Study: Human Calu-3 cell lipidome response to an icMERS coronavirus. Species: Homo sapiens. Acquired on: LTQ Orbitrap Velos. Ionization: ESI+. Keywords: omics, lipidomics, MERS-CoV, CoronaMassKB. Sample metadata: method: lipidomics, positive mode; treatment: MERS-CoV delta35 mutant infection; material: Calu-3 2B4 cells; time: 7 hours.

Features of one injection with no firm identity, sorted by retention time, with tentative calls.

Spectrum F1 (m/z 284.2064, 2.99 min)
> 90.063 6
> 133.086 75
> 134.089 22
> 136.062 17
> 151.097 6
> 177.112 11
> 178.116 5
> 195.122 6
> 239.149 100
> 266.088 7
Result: [M+NH4]+ of C12H26O6; best candidate, uncertain: 3,6,9,12,15-Pentaoxaheptadecan-1-ol, CCOCCOCCOCCOCCOCCO. Likely class: Organooxygen compounds. This scan alone may not settle the call. Estimated probability 0.50.
Peak formulas, by exact mass: 133.086 C6H13O3+ | 151.097 C6H15O4+ | 195.122 C8H19O5+ | 239.149 C10H23O6+
Candidates for C12H26O6 [M+NH4]+, with the chance of each: 3,6,9,12,15-Pentaoxaheptadecan-1-ol, CCOCCOCCOCCOCCOCCO: 0.50 | not listed: 0.50

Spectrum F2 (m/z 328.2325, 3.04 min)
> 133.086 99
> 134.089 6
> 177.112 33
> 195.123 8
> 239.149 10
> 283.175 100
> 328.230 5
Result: C14H34NO7+; most likely C14H30O7 as [M+NH4]+. No structure assigned. Likely class: Organooxygen compounds. Estimated probability 0.81.
Peak formulas, by exact mass: 133.086 C6H13O3+ | 177.112 C8H17O4+ | 195.123 C8H19O5+ | 239.149 C10H23O6+ | 283.175 C12H27O7+ | 328.230 C14H34NO7+ precursor
Candidates for C14H30O7 [M+NH4]+, with the chance of each: CCOCCOCCOCCOCCOCCOCCO: 0.47 | not listed: 0.53

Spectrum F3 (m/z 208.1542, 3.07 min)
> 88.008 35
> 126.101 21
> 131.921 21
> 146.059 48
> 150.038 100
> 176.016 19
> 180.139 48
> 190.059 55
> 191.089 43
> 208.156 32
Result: Ion formula probably C9H22NO4+. This scan alone may not settle the call. Much of the strong signal is not assigned to this ion.

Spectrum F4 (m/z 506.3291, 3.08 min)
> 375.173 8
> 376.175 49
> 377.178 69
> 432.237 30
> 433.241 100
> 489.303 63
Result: Losses from the precursor: NH3 to 489.303. Ranked ion formulas (unconfirmed): C29H48NO4S+ (score 0.55, explains 55%). Under C29H48NO4S+: main product ions: 489.303 C29H45O4S+, 433.241 C25H37O4S+, 377.178 C21H29O4S+. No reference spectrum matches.

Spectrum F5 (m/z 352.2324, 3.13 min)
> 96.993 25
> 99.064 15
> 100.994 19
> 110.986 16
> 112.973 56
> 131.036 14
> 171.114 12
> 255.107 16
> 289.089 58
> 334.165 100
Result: Ion formula C16H34NO7+; adduct and structure open. This scan alone may not settle the call. Much of the strong signal is not assigned to this ion.

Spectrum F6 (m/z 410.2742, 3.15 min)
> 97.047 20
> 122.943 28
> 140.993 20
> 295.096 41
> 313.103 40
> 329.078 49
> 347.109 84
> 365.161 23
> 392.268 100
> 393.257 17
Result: Ion formula probably C19H40NO8+. This scan alone may not settle the call. Much of the strong signal is not assigned to this ion.

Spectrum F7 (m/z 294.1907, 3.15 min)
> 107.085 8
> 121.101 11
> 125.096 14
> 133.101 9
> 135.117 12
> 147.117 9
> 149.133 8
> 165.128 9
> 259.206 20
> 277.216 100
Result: Ion formula probably C13H28NO6+. This scan alone may not settle the call. Much of the strong signal is not assigned to this ion.

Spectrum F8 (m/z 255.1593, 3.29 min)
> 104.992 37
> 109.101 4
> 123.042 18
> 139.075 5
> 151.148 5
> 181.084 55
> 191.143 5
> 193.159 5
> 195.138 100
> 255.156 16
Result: Ion formula probably C14H23O4+. This scan alone may not settle the call.

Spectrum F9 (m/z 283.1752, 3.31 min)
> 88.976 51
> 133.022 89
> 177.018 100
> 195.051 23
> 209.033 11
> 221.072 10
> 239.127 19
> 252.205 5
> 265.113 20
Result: Ion formula C12H27O7+; adduct and structure open. This scan alone may not settle the call. Much of the strong signal is not assigned to this ion.

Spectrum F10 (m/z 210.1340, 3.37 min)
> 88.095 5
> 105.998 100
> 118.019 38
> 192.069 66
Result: Ion formula probably C8H20NO5+. This scan alone may not settle the call. Much of the strong signal is not assigned to this ion.

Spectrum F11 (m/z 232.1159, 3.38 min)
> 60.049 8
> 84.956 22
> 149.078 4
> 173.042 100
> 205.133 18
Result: [M+Na]+ of C8H19NO5; best candidate, uncertain: bis-tris, OCCN(CCO)C(CO)(CO)CO. Another ion of the same compound would help confirm this. Estimated probability 0.51.
Peak formulas, by exact mass: 173.042 C5H10NaO5+

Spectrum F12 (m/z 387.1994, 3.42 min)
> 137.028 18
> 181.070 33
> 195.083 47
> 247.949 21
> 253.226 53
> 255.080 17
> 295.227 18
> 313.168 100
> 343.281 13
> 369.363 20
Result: Ion formula probably C17H32NaO8+. This scan alone may not settle the call. Much of the strong signal is not assigned to this ion.

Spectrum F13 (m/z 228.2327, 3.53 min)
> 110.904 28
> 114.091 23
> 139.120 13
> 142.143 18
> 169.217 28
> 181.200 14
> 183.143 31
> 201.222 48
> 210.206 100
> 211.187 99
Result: Losses from the precursor: HCN to 201.222. Small ions: 114.091 C6H12NO+. No confident formula. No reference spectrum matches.

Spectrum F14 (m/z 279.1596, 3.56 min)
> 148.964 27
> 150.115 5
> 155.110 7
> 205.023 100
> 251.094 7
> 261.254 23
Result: Ion formula probably C16H23O4+. This scan alone may not settle the call. Much of the strong signal is not assigned to this ion.

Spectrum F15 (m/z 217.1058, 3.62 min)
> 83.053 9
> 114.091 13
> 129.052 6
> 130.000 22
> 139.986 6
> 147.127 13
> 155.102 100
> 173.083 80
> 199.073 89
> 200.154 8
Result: Ion formula probably C10H17O5+. This scan alone may not settle the call. Much of the strong signal is not assigned to this ion.

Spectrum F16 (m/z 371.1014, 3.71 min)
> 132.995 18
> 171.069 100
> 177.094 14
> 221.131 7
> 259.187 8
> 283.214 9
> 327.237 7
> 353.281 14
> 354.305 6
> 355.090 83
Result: Reads as siloxane background ion. This scan alone may not settle the call. Estimated probability 0.93.

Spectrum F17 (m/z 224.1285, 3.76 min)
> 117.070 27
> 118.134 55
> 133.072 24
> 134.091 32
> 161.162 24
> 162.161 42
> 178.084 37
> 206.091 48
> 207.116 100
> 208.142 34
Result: Ion formula probably C12H18NO3+. This scan alone may not settle the call. Much of the strong signal is not assigned to this ion.

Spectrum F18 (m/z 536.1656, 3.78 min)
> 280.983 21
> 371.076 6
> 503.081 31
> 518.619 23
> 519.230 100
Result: Reads as siloxane background ion. This scan alone may not settle the call. Estimated probability 0.93.

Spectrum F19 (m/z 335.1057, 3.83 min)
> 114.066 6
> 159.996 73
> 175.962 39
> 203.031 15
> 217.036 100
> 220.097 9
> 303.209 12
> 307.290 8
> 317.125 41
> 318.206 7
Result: Ion formula C16H19N2O4S+; adduct and structure open. This scan alone may not settle the call.

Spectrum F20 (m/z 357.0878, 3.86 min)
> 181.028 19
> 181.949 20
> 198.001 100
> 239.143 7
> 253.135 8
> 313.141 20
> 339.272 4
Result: [M+Na]+ of C16H18N2O4S; probably Penicillin G, CC1(C)SC2C(NC(=O)Cc3ccccc3)C(=O)N2C1C(=O)O or a near isomer. Likely class: Peptidomimetics. This scan alone may not settle the call. Estimated probability 0.83.
Candidates for C16H18N2O4S [M+Na]+, with the chance of each: Penicillin G, CC1(C)SC2C(NC(=O)Cc3ccccc3)C(=O)N2C1C(=O)O: 0.83 | not listed: 0.17

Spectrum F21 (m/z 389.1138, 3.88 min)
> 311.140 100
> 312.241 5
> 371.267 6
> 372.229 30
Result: Ion formula C17H22N2NaO5S+; adduct and structure open. Another ion of the same compound would help confirm this. Much of the strong signal is not assigned to this ion.

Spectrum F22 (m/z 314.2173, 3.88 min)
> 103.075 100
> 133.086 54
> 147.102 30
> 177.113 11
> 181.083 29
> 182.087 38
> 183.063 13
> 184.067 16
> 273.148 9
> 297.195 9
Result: [M+NH4]+ of C13H28O7; best candidate, uncertain: hexaethylene glycol monomethyl ether, COCCOCCOCCOCCOCCOCCO. This scan alone may not settle the call. Estimated probability 0.62.
Peak formulas, by exact mass: 103.075 C5H11O2+ | 133.086 C6H13O3+ | 147.102 C7H15O3+
Candidates for C13H28O7 [M+NH4]+, with the chance of each: hexaethylene glycol monomethyl ether, COCCOCCOCCOCCOCCOCCO: 0.62 | not listed: 0.38

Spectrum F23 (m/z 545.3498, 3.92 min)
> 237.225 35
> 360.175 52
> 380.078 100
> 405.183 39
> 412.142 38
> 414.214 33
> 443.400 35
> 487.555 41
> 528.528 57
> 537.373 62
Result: Ion formula probably C31H50N2O4P+. Another ion of the same compound would help confirm this. Much of the strong signal is not assigned to this ion.

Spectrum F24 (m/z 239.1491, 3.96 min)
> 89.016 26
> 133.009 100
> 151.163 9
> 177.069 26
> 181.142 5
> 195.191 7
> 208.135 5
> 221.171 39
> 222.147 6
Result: Ion formula probably C10H23O6+. This scan alone may not settle the call. Much of the strong signal is not assigned to this ion.

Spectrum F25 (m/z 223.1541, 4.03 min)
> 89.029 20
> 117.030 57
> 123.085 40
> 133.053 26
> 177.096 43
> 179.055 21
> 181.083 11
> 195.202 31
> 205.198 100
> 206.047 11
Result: Ion formula C10H23O5+; adduct and structure open. This scan alone may not settle the call. Much of the strong signal is not assigned to this ion.

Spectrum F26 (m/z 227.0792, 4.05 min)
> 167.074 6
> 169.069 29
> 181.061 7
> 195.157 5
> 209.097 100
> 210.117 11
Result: Ion formula C11H12N2NaO2+; adduct and structure open. Another ion of the same compound would help confirm this. Much of the strong signal is not assigned to this ion.

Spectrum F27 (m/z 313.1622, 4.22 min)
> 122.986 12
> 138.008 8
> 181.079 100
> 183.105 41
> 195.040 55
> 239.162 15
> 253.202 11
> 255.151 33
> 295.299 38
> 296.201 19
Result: Ion formula probably C14H26NaO6+. This scan alone may not settle the call. Much of the strong signal is not assigned to this ion.

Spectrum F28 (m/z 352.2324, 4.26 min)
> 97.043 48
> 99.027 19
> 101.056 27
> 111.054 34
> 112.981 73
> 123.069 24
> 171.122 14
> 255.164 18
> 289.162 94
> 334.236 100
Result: Ion formula C16H34NO7+; adduct and structure open. This scan alone may not settle the call. Much of the strong signal is not assigned to this ion.

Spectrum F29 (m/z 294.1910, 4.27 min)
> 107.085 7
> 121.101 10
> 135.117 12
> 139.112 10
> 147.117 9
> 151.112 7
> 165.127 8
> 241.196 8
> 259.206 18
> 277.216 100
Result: Small ions: 151.112 C10H15O+. No confident formula. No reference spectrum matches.

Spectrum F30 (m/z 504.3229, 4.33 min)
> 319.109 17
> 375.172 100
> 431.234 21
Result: C29H47NO4P+; most likely C29H43O4P as [M+NH4]+. No structure assigned. Estimated probability 0.71.
Peak formulas, by exact mass: 319.109 C17H20O4P+ | 375.172 C21H28O4P+ | 431.234 C25H36O4P+
Candidates for C29H43O4P [M+NH4]+, with the chance of each: CC(C)(C)c1cc2c(c(C(C)(C)C)c1)OP(=O)(O)Oc1c(cc(C(C)(C)C)cc1C(C)(C)C)C2: 0.35 | not listed: 0.65

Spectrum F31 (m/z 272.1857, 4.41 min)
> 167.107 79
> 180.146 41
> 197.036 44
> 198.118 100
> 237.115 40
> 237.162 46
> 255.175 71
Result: Ion formula probably C14H26NO4+. This scan alone may not settle the call.

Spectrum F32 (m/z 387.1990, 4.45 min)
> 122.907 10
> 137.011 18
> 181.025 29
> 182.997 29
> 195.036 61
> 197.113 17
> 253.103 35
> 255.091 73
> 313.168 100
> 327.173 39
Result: Ion formula probably C17H32NaO8+. This scan alone may not settle the call. Much of the strong signal is not assigned to this ion.

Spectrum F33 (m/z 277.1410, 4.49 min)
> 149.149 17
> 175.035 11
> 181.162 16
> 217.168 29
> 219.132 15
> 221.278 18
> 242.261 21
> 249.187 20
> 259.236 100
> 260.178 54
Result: Ion formula probably C14H22NaO4+. Another ion of the same compound would help confirm this. Much of the strong signal is not assigned to this ion.

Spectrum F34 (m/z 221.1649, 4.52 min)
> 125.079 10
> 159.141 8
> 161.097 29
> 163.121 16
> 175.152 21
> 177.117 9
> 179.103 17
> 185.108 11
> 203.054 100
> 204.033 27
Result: Ion formula probably C13H21N2O+. This scan alone may not settle the call. Much of the strong signal is not assigned to this ion.
